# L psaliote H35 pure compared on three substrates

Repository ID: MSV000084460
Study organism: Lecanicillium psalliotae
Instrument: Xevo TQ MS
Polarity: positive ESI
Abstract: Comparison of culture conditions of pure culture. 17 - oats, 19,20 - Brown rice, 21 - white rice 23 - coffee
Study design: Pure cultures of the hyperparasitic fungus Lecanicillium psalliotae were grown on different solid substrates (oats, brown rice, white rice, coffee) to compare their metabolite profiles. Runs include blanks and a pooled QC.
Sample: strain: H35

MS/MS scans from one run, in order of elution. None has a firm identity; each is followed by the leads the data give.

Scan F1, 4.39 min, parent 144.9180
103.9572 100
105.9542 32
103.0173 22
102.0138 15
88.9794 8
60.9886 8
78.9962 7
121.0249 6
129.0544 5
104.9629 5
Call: Likely inorganic or metal-containing ion.

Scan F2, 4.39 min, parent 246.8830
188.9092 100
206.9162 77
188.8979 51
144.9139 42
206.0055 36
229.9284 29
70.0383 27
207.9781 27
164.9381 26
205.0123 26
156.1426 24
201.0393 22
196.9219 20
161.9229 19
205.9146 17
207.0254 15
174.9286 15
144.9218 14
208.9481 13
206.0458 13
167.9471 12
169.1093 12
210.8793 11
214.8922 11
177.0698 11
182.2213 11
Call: Likely inorganic or metal-containing ion.

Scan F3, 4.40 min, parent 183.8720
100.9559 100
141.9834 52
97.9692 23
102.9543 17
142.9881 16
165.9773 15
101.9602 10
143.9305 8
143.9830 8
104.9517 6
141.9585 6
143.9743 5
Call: Likely inorganic or metal-containing ion.

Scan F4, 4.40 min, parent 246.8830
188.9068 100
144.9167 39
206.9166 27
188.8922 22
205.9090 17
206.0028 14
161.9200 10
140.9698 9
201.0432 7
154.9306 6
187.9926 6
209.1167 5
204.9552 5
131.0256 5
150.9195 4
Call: Likely inorganic or metal-containing ion.

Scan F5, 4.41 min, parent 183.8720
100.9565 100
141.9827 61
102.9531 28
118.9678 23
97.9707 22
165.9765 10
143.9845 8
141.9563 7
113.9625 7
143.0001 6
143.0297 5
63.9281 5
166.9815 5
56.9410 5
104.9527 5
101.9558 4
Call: Likely inorganic or metal-containing ion.

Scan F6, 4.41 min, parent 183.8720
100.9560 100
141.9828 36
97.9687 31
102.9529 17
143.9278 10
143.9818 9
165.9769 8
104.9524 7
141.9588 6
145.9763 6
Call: Likely inorganic or metal-containing ion.

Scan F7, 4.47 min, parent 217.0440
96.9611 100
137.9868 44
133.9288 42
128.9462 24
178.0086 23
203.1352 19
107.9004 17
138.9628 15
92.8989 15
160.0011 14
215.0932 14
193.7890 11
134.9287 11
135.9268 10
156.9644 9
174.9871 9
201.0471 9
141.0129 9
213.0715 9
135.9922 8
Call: Likely inorganic or metal-containing ion.

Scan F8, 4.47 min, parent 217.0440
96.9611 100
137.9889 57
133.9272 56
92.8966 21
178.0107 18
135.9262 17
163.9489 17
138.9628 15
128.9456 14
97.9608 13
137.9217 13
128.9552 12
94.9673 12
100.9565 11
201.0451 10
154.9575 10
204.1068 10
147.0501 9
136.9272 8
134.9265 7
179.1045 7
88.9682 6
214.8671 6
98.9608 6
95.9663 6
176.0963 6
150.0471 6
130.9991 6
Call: Likely inorganic or metal-containing ion.

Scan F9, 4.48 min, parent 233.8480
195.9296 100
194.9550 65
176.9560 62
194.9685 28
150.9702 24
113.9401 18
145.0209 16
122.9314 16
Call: Likely inorganic or metal-containing ion.

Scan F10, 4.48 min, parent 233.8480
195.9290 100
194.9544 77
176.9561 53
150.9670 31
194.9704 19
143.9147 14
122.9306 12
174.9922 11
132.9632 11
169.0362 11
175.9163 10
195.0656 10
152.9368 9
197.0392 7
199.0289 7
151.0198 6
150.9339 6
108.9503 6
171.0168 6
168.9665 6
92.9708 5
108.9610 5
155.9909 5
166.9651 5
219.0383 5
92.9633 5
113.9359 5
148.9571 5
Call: Likely inorganic or metal-containing ion.

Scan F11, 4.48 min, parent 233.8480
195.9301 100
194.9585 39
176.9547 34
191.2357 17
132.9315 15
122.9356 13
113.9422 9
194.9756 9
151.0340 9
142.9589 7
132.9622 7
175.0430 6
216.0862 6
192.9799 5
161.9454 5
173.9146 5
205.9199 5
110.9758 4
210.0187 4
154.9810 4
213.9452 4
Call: Likely inorganic or metal-containing ion.

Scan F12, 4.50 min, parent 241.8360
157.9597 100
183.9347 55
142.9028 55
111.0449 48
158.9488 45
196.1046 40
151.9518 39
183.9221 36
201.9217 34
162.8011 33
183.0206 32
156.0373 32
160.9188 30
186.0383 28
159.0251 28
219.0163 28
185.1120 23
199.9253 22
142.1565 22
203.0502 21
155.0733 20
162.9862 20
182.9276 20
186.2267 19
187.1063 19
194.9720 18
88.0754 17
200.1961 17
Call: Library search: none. No confident formula.

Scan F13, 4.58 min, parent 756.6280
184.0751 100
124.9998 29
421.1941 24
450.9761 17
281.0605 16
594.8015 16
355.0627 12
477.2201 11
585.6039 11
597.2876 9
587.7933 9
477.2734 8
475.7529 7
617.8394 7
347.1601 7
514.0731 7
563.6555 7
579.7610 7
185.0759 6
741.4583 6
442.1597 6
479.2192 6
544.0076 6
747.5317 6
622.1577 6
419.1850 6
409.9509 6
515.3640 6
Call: Ion formula probably C44H87NO6P+.

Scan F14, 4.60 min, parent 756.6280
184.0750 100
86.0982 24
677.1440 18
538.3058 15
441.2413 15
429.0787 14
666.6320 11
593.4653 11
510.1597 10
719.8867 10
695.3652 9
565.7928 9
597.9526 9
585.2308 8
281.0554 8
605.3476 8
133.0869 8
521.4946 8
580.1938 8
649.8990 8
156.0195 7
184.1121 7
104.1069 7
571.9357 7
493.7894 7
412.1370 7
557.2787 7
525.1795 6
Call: Ion formula probably C44H87NO6P+.

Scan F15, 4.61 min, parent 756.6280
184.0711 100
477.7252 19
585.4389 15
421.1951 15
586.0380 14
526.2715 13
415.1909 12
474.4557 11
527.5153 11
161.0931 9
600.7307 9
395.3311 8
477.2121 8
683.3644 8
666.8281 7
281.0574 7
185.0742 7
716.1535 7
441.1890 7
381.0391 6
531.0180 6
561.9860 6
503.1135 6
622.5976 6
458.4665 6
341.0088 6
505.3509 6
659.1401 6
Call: Ion formula probably C44H87NO6P+. Some main peaks are unassigned, so the spectrum may be mixed.
